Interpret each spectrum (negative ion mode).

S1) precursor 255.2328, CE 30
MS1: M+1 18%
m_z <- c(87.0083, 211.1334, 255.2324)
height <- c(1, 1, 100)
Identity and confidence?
Best ion formula, uncertain: C16H31O2-. A better scan would help confirm this. Eluted at 13.1 min.

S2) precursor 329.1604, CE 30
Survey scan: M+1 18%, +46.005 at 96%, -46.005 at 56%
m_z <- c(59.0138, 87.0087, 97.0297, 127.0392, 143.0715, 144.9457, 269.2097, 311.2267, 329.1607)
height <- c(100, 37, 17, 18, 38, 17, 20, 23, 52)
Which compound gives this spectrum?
Best ion formula, uncertain: C16H25O7-. A better scan would help confirm this. Estimated probability 0.83. Eluted at 13.1 min.

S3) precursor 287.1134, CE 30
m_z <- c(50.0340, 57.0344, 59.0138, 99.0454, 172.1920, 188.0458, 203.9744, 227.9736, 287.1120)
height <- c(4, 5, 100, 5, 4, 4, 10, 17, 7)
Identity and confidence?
Best ion formula, uncertain: C13H19O7-. Estimated probability 0.56. The spectrum may be mixed. Eluted at 13.1 min.

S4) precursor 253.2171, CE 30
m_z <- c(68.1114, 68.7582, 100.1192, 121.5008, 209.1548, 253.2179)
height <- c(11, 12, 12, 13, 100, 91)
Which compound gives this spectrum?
The ion is C16H29O2-. A better scan would help confirm this. Estimated probability 0.98. The spectrum may be mixed. Eluted at 13.1 min.

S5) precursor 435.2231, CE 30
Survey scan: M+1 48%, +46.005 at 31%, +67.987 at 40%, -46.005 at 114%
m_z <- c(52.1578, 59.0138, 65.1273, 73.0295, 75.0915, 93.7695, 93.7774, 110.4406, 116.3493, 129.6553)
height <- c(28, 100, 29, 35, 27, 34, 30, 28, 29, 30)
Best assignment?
Best ion formula, uncertain: C20H35O10-. Some main peaks are unassigned, so the spectrum may be mixed. Eluted at 13.1 min.

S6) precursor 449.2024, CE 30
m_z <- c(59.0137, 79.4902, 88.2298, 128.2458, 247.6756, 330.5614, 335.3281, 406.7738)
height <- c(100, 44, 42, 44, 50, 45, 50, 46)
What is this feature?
The ion is C20H33O11-. Another ion of the same compound would help confirm this. Some main peaks are unassigned, so the spectrum may be mixed. The spectrum may be mixed. Eluted at 13.1 min.

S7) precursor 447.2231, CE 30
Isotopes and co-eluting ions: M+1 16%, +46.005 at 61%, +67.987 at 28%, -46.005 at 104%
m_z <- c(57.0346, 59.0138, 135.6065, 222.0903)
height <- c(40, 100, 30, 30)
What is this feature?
Best ion formula, uncertain: C21H35O10-. Estimated probability 0.68. Eluted at 13.1 min.

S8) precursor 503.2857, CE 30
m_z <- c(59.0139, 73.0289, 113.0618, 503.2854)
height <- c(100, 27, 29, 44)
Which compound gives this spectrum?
Best ion formula, uncertain: C25H43O10-. Another ion of the same compound would help confirm this. Estimated probability 0.82. The spectrum may be mixed. Eluted at 13.1 min.

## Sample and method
Organism or sample type: Caenorhabditis elegans
Mass spectrometer: Thermo Orbitrap ID-X Tribrid
Preparation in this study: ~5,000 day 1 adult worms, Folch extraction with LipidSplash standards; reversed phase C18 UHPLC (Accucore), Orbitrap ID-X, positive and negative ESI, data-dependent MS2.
Time: day 1 adult
Medium: NGM plates with OP50, 51 mM NaCl
Genotype: osm-8(dr170) mutant
Method: negative mode lipidomics, C18
Material: whole worms (day 1 adults)
Study: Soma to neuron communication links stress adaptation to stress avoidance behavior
